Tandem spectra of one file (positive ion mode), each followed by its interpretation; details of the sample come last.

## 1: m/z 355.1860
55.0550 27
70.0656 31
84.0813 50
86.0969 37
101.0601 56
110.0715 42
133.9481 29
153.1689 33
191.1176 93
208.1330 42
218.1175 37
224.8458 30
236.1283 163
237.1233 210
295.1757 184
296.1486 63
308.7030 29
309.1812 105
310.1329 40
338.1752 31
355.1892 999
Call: Losses from the precursor: CH2O2 to 309.1812. Fragments with one fitting formula: 110.0715 C5H8N3+, 101.0601 C5H9O2+, 86.0969 C5H12N+, 84.0813 C5H10N+, 70.0656 C4H8N+. Often a marker: 110.0715 (histidine immonium), 86.0969 (leucine or isoleucine immonium), 84.0813 (lysine or pipecolate immonium); isomers are possible. Formula: undetermined. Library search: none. RT = 1.1 min

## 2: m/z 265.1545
64.9258 44
84.0815 78 C5H10N+
86.0971 114 C5H12N+
91.9241 63
98.1355 45
99.1354 61
120.0815 76 C8H10N+
165.1031 56 C9H13N2O+
219.1494 60 C13H19N2O+
265.1539 999 C14H21N2O3+ precursor
Call: Likely formula C14H20N2O3 ([M+H]+, ion C14H21N2O3+). Likely class: Carboxylic acids and derivatives. Estimated probability 0.70. RT = 1.1 min.
Chance of each structure for C14H20N2O3 [M+H]+: Propacetamol, CCN(CC)CC(=O)Oc1ccc(NC(C)=O)cc1, p=0.30 | something else, p=0.70

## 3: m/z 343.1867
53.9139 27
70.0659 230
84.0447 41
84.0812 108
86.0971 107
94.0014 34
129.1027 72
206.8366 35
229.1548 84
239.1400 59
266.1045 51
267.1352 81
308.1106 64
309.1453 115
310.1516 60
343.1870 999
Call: Fragments with one fitting formula: 129.1027 C6H13N2O+, 86.0971 C5H12N+, 84.0812 C5H10N+, 84.0447 C4H6NO+. Often a marker: 86.0971 (leucine or isoleucine immonium), 84.0812 (lysine or pipecolate immonium), 84.0447 (glutamate or glutamine fragment); isomers are possible. Formula: undetermined. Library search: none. RT = 0.9 min

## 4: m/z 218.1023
58.9959 85
68.0501 349 C4H6N+
70.0658 66 C4H8N+
71.0500 74 C4H7O+
72.0817 133 C4H10N+
72.8943 69
84.0450 147 C4H6NO+
84.0814 173 C5H10N+
88.9049 64
102.0555 150 C4H8NO2+
114.0553 999 C5H8NO2+
120.0810 122 C8H10N+
126.0551 109 C6H8NO2+
130.0501 619 C5H8NO3+
144.0481 180
148.0605 331 C5H10NO4+
172.0429 665
172.1332 112
174.1033 74
190.0503 83
200.0381 74
200.1277 60
Call: Likely formula C9H15NO5 ([M+H]+, ion C9H16NO5+). Estimated probability 0.82. RT = 0.7 min.
Chance of each structure for C9H15NO5 [M+H]+: Diethyl acetamidomalonate, CCOC(=O)C(NC(C)=O)C(=O)OCC, p=0.17 | 2-(butanoylamino)pentanedioic acid, CCCC(=O)NC(CCC(=O)O)C(=O)O, p=0.07 | something else, p=0.76

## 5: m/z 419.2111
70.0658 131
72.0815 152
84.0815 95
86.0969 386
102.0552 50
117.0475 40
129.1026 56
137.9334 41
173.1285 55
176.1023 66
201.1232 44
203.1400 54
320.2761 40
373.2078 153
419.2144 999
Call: Fragments with one fitting formula: 173.1285 C8H17N2O2+, 129.1026 C6H13N2O+, 102.0552 C4H8NO2+, 86.0969 C5H12N+, 84.0815 C5H10N+, 72.0815 C4H10N+, 70.0658 C4H8N+. Often a marker: 86.0969 (leucine or isoleucine immonium), 84.0815 (lysine or pipecolate immonium), 70.0658 (proline immonium); isomers are possible. Formula: undetermined. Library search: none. RT = 0.6 min

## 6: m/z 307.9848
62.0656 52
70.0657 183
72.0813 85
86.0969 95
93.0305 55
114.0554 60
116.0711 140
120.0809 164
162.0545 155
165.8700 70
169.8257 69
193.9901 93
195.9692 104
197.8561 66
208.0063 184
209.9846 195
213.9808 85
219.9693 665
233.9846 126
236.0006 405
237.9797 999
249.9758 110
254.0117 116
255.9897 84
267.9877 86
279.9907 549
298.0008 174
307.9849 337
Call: Reads as iron adduct ion (FeC11H10NO6+). Estimated probability 0.86. RT = 1.5 min

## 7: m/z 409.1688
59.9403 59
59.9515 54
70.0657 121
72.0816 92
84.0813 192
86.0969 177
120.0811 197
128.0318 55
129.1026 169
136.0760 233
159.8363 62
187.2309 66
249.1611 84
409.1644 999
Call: Fragments with one fitting formula: 136.0760 C8H10NO+, 129.1026 C6H13N2O+, 120.0811 C8H10N+, 86.0969 C5H12N+, 84.0813 C5H10N+, 70.0657 C4H8N+. Often a marker: 136.0760 (tyrosine immonium), 120.0811 (phenylalanine immonium), 86.0969 (leucine or isoleucine immonium); isomers are possible. Candidate ion formulas, none certain: C22H25N4O2S+, score 0.15. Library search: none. RT = 0.7 min

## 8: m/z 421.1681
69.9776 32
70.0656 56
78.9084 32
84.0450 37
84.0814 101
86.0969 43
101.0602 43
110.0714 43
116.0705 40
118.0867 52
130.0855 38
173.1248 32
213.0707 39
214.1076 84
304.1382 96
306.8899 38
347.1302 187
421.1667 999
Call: Fragments with one fitting formula: 118.0867 C5H12NO2+, 116.0705 C5H10NO2+, 110.0714 C5H8N3+, 101.0602 C5H9O2+, 86.0969 C5H12N+, 84.0814 C5H10N+, 84.0450 C4H6NO+, 70.0656 C4H8N+. Often a marker: 110.0714 (histidine immonium), 86.0969 (leucine or isoleucine immonium), 84.0814 (lysine or pipecolate immonium); isomers are possible. Formula: undetermined. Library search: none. RT = 0.6 min

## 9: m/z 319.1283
84.0813 46 C5H10N+
201.1025 71 C12H13N2O+
211.0865 62 C13H11N2O+
229.0967 81 C13H13N2O2+
257.0923 111 C14H13N2O3+
273.0540 257
301.1180 999 C16H17N2O4+
319.1305 483 C16H19N2O5+ precursor
Call: Likely formula C16H18N2O5 ([M+H]+, ion C16H19N2O5+). This scan alone may not settle the call. Estimated probability 0.78. RT = 1.1 min

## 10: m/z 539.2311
61.8900 10
117.0754 12
140.0685 17
153.9685 11
217.1734 13
227.0894 14 C9H16NaO5+
261.0939 29
301.1263 24 C12H22NaO7+
361.1483 122 C14H26NaO9+
421.1683 224 C16H30NaO11+
479.2103 17 C19H36NaO12+
539.2311 999 C21H40NaO14+ precursor
Call: Ion formula probably C21H40NaO14+. Estimated probability 0.60. RT = 1.7 min

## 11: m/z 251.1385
52.9628 18
68.0503 20 C4H6N+
69.0705 40 C5H9+
70.0657 35 C4H8N+
72.0815 60 C4H10N+
80.0502 173 C5H6N+
84.0815 47 C5H10N+
86.0970 56 C5H12N+
87.8879 25
101.0603 27 C5H9O2+
133.0760 24 C8H9N2+
136.0757 46 C8H10NO+
145.9390 24
151.0864 36 C8H11N2O+
205.1348 27 C12H17N2O+
215.8808 21
233.0933 51
233.1281 27 C13H17N2O2+
234.1112 22
251.1393 999 C13H19N2O3+ precursor
Call: Ion formula probably C13H19N2O3+. Estimated probability 0.84. RT = 0.7 min

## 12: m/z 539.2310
261.0946 38 C9H18NaO7+
301.1264 42 C12H22NaO7+
319.1371 103 C12H24NaO8+
324.1873 15
361.1471 108 C14H26NaO9+
368.6638 13
421.1679 231 C16H30NaO11+
521.2161 14
539.2311 999 C21H40NaO14+ precursor
Call: Ion formula probably C21H40NaO14+. Estimated probability 0.50. RT = 0.9 min

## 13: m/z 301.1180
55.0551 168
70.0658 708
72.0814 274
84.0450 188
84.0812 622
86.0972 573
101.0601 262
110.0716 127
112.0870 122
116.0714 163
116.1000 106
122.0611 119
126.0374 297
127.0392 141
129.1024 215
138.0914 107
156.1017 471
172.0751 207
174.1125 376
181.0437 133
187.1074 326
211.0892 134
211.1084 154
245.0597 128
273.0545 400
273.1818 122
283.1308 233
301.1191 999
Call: Ion formula probably C16H17N2O4+. Another ion of the same compound would help confirm this. RT = 0.6 min

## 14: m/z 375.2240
70.0658 40 C4H8N+
72.0814 55 C4H10N+
84.0814 130 C5H10N+
86.0970 186 C5H12N+
87.1003 65
113.0941 37
129.1023 97 C6H13N2O+
199.1813 58 C11H23N2O+
200.1849 46
267.8619 42
270.1372 40
375.2248 999 C16H31N4O6+ precursor
Call: Ion formula probably C16H31N4O6+. The call may need more than this one scan. Estimated probability 0.67. RT = 1.0 min.
Chance of each structure for C16H30N4O6 [M+H]+: aspartylleucyllysine, CC(C)CC(NC(=O)C(N)CC(=O)O)C(=O)NC(CCCCN)C(=O)O, p=0.06 | aspartylisoleucyllysine, CCC(C)C(NC(=O)C(N)CC(=O)O)C(=O)NC(CCCCN)C(=O)O, p=0.06 | something else, p=0.88

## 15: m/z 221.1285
55.0187 31 C3H3O+
57.0860 22
70.0657 24 C4H8N+
75.0270 190
84.0814 22 C5H10N+
85.0289 73 C4H5O2+
86.0606 202 C4H8NO+
87.0447 171 C4H7O2+
91.0549 38 C7H7+
97.0287 71 C5H5O2+
104.0712 41 C4H10NO2+
113.0602 30 C6H9O2+
117.0709 26 C9H9+
120.9407 53
135.0914 66 C8H11N2+
138.9510 41
175.0751 24 C11H11O2+
192.9616 71
221.1285 999 C12H17N2O2+ precursor
Call: Ion formula probably C12H17N2O2+. Estimated probability 0.73. RT = 1.0 min

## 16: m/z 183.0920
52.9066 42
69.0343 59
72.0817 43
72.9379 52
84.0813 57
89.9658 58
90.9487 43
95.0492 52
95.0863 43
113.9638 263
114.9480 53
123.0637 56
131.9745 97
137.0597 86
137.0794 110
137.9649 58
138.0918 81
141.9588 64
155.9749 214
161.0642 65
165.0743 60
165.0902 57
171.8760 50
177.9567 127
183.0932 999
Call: Ion formula probably C12H11N2+. May be an in-source fragment. RT = 2.1 min

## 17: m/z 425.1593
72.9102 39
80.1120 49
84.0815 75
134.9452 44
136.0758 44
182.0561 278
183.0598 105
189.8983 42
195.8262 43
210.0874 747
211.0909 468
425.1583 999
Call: Fragments with one fitting formula: 136.0758 C8H10NO+, 84.0815 C5H10N+. Formula: undetermined. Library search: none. RT = 1.0 min

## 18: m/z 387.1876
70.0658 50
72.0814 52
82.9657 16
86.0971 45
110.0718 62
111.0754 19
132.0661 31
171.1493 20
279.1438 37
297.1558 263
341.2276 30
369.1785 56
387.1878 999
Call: Losses from the precursor: H2O to 369.1785. Candidate ion formulas, none certain: C16H27N4O7+, score 0.67. If right, neutral C16H26N4O7, [M+H]+. Under C16H27N4O7+: fragments: 369.1785 C16H25N4O6+, 297.1558 C13H21N4O4+, 279.1438 C12H23O7+, 171.1493 C9H19N2O+, 132.0661 C5H10NO3+, 110.0718 C5H8N3+, 86.0971 C5H12N+, 72.0814 C4H10N+, 70.0658 C4H8N+. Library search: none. RT = 1.5 min

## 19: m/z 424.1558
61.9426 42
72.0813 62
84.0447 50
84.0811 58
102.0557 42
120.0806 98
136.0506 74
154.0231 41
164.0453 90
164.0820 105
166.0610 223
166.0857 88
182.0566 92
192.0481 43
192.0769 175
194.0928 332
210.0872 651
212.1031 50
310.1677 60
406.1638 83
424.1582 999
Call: Fragments with one fitting formula: 164.0453 C7H6N3O2+, 120.0806 C8H10N+, 84.0811 C5H10N+, 84.0447 C4H6NO+, 72.0813 C4H10N+. Often a marker: 120.0806 (phenylalanine immonium); isomers are possible. Formula: undetermined. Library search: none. RT = 1.5 min

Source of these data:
Source: Homo sapiens
Instrument: Q Exactive
Treatment: anti-inflammatory diet
Clinical group: rheumatoid arthritis
Time: visit T1
Method: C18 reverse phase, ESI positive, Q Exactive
Extract: methanol-water (1:1)
Material: feces
Project: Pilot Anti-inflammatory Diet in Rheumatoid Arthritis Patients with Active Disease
Keywords: rheumatoid arthritis, diet
Repository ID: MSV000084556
